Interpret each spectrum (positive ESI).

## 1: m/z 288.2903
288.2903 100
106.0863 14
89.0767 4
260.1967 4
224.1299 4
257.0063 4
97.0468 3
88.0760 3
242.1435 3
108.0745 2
Composition C17H38NO2+; not identified further. RT 5.3 min.

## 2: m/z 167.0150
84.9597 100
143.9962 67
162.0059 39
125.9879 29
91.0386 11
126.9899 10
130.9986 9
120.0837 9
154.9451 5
Probably not a sample metabolite as such: manganese adduct ion, MnC6H10NO+. (p = 0.63). RT 5.4 min.

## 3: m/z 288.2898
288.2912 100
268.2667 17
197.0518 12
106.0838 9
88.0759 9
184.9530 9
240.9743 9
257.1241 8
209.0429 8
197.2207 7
Best ion formula, uncertain: C17H38NO2+. RT 5.5 min.

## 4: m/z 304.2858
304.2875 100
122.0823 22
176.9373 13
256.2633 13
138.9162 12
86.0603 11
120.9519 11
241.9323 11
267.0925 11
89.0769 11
By mass alone: 86.0603 C4H8NO+. RT 5.6 min.

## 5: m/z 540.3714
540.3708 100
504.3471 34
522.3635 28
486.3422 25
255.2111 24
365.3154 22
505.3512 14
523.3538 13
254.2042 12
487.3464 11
Best ion formula, uncertain: C30H54NO5S+. RT 5.6 min.

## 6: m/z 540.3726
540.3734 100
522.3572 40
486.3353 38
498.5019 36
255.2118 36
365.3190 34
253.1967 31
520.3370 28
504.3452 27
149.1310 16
Best ion formula, uncertain: C30H54NO5S+. RT 5.6 min.

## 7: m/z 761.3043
299.1395 100 C17H19N2O3+
475.1714 63 C23H27N2O9+
300.1407 15
476.1717 15 C27H26NO7+
761.3055 14 C39H45N4O12+ (precursor)
477.1724 5
241.1361 5
[M+H]+ of C39H44N4O12; a weak lead is Bilirubin glucuronide, C=CC1=C(C)C(=Cc2[nH]c(Cc3[nH]c(C=C4NC(=O)C(C)=C4C=C)c(C)c3CCC(=O)O)c(CCC(=O)OC3OC(C(=O)O)C(O)C(O)C3O)c2C)NC1=O or something close to it. Likely class: Tetrapyrroles and derivatives. (p = 0.52). RT 5.7 min.
Ranked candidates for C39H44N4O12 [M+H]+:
  23% Bilirubin glucuronide, C=CC1=C(C)C(=Cc2[nH]c(Cc3[nH]c(C=C4NC(=O)C(C)=C4C=C)c(C)c3CCC(=O)O)c(CCC(=O)OC3OC(C(=O)O)C(O)C(O)C3O)c2C)NC1=O
  21% mono(glucosyluronic acid)bilirubin, C=CC1=C(C)C(=Cc2[nH]c(Cc3[nH]c(C=C4NC(=O)C(C)=C4C=C)c(C)c3CCC(=O)OC3OC(C(=O)O)C(O)C(O)C3O)c(CCC(=O)O)c2C)NC1=O
  3% C=CC1=C(C)C(=Cc2[nH]c(Cc3[nH]c(C=C4NC(=O)C(C)=C4C=C)c(C)c3CCC(=O)O)c(CCC(=O)OC3C(O)C(O)OC(C(=O)O)C3O)c2C)NC1=O
  3% C=CC1=C(C)C(=Cc2[nH]c(Cc3[nH]c(C=C4NC(=O)C(C)=C4C=C)c(C)c3CCC(=O)O)c(CCC(=O)OC3C(O)OC(C(=O)O)C(O)C3O)c2C)NC1=O
  50% none of these

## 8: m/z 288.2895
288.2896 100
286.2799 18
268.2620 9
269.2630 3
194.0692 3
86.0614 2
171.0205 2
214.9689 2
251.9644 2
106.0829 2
Composition C17H38NO2+; not identified further. This scan alone may not settle the call. RT 5.7 min.

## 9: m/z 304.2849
304.2852 100 C17H38NO3+ (precursor)
122.0817 16 C4H12NO3+ loss of C13H26
260.9783 2
169.0161 2
302.2640 2
245.0268 2
113.0588 2 C6H9O2+ loss of C11H29NO
193.1943 2 C14H25+ loss of C3H13NO3
255.9717 2
258.1824 2
Best ion formula, uncertain: C17H38NO3+. (p = 0.80). RT 5.7 min.

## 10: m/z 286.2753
268.2641 100 C17H34NO+ loss of H2O
286.2755 94 C17H36NO2+ (precursor)
269.2684 44
243.0452 10
106.0879 9
163.0721 8
264.9966 7
249.1576 6
260.9806 6
79.0547 6 C6H7+
Best ion formula, uncertain: C17H36NO2+. This scan alone may not settle the call. (p = 0.83). RT 5.7 min.

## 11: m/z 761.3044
299.1394 100 C17H19N2O3+
475.1716 72 C23H27N2O9+
476.1746 17
300.1454 14
761.3004 11 C39H45N4O12+ (precursor)
301.1531 8
585.2710 7 C33H37N4O6+ loss of C6H8O6
241.1332 6 C15H17N2O+
755.3515 6
478.1570 5
Best ion formula, uncertain: C39H45N4O12+. (p = 0.69). RT 5.7 min.
Ranked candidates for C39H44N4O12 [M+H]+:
  30% Bilirubin glucuronide, C=CC1=C(C)C(=Cc2[nH]c(Cc3[nH]c(C=C4NC(=O)C(C)=C4C=C)c(C)c3CCC(=O)O)c(CCC(=O)OC3OC(C(=O)O)C(O)C(O)C3O)c2C)NC1=O
  12% mono(glucosyluronic acid)bilirubin, C=CC1=C(C)C(=Cc2[nH]c(Cc3[nH]c(C=C4NC(=O)C(C)=C4C=C)c(C)c3CCC(=O)OC3OC(C(=O)O)C(O)C(O)C3O)c(CCC(=O)O)c2C)NC1=O
  8% C=CC1=C(C)C(=Cc2[nH]c(Cc3[nH]c(C=C4NC(=O)C(C)=C4C=C)c(C)c3CCC(=O)O)c(CCC(=O)OC3C(O)OC(C(=O)O)C(O)C3O)c2C)NC1=O
  50% none of these

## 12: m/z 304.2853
304.2851 100 C17H38NO3+ (precursor)
122.0812 28 C4H12NO3+ loss of C13H26
256.2687 4
102.0557 3 C4H8NO2+
85.1008 3 C6H13+
229.0380 3
255.2089 2
302.2754 2
88.0760 2 C4H10NO+
254.0976 2
Best ion formula, uncertain: C17H38NO3+. (p = 0.86). RT 5.7 min.

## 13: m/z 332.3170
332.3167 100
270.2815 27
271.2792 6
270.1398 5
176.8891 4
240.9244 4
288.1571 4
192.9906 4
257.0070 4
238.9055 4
Composition C19H42NO3+; not identified further. This scan alone may not settle the call. RT 5.9 min.

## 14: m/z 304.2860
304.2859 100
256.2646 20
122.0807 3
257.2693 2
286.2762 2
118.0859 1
Composition C17H38NO3+; not identified further. RT 5.9 min.

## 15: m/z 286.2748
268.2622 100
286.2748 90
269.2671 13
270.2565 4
Composition C17H36NO2+; not identified further. This scan alone may not settle the call. RT 5.9 min.

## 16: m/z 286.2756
286.2752 100 C17H36NO2+ (precursor)
268.2634 99 C17H34NO+ loss of H2O
269.2672 18
Best ion formula, uncertain: C17H36NO2+. This scan alone may not settle the call. (p = 0.82). RT 6.0 min.

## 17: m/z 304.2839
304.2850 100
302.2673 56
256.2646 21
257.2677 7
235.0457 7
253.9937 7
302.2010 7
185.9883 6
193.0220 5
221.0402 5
Best ion formula, uncertain: C17H38NO3+. This scan alone may not settle the call. RT 6.0 min.

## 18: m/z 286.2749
286.2744 100 C17H36NO2+ (precursor)
268.2640 72 C17H34NO+ loss of H2O
269.2676 15
C17H36NO2+; most likely C17H35NO2 as [M+H]+. No structure assigned. This scan alone may not settle the call. (p = 0.72). RT 6.0 min.

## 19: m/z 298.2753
280.2643 100 C18H34NO+ loss of H2O
281.2662 13
298.2736 11 C18H36NO2+ (precursor)
280.2201 7
127.0766 6
261.0425 6
109.1019 6 C8H13+ loss of C10H23NO2
191.1776 5
282.2745 5
219.0010 5
Tentatively the lipid SPB 18:2;O2 (C18H35NO2, [M+H]+). This scan alone may not settle the call. (p = 0.51). RT 6.0 min.

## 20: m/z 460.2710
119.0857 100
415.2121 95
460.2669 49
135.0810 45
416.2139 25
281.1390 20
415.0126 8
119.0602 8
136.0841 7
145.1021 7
Losses from the precursor: C2H7N to 415.2121. By mass alone: 135.0810 C9H11O+, 119.0857 C9H11+, 119.0602 C7H7N2+. RT 6.1 min.

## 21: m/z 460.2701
119.0853 100 C9H11+
415.2106 56 C24H31O6+ loss of C2H7N
460.2716 52 C26H38NO6+ (precursor)
135.0797 32 C9H11O+
416.2206 13 C24H32O6+•
281.1327 11
120.0863 10
107.0855 7 C8H11+
133.0634 7
344.6769 5
Best ion formula, uncertain: C26H38NO6+. (p = 0.59). RT 6.1 min.

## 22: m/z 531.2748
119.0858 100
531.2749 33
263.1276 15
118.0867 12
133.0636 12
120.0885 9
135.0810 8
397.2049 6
By mass alone: 135.0810 C9H11O+, 119.0858 C9H11+, 118.0867 C5H12NO2+. RT 6.1 min.

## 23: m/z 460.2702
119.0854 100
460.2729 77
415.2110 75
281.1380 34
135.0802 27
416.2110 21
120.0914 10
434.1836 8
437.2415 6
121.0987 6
Tentative formulas, best first: C26H38NO6+, score 0.37. Losses from the precursor: C2H7N to 415.2110. By mass alone: 135.0802 C9H11O+, 119.0854 C9H11+. RT 6.1 min.

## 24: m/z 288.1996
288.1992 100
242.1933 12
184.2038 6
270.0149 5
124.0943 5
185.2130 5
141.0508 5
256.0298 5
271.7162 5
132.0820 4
Best ion formula, uncertain: C15H30NO2S+. This scan alone may not settle the call. RT 6.2 min.

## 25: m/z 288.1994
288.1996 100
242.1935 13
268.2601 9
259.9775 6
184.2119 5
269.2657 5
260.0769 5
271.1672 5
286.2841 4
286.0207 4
Best ion formula, uncertain: C15H30NO2S+. This scan alone may not settle the call. RT 6.2 min.

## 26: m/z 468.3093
184.0732 100 C5H15NO4P+
468.3085 55 C22H47NO7P+ (precursor)
124.9989 14 C2H6O4P+
185.0758 5
Best ion formula, uncertain: C22H47NO7P+. This scan alone may not settle the call. (p = 0.79). RT 6.2 min.

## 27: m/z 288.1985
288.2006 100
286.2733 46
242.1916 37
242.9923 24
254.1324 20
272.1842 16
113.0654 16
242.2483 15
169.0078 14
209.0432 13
Best ion formula, uncertain: C15H30NO2S+. This scan alone may not settle the call. Some main peaks are unassigned, so the spectrum may be mixed. RT 6.2 min.

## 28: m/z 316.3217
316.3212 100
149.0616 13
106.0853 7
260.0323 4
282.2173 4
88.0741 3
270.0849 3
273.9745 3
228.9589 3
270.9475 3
Best ion formula, uncertain: C19H42NO2+. RT 6.3 min.

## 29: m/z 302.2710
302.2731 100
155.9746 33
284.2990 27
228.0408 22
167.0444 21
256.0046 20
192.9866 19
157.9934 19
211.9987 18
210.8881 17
No annotation. RT 6.3 min.

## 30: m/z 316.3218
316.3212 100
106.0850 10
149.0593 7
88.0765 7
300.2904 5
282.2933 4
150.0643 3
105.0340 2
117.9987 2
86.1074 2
Best ion formula, uncertain: C19H42NO2+. RT 6.3 min.

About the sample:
Sample origin: Mus musculus
Instrument: Bruker impact HD (Q-TOF)
Material: fetal intestine
Time: embryonic day 17.5
Title: Maternal and fetal metabolites during MIA (mouse) Streptomycin/control E17.5
Repository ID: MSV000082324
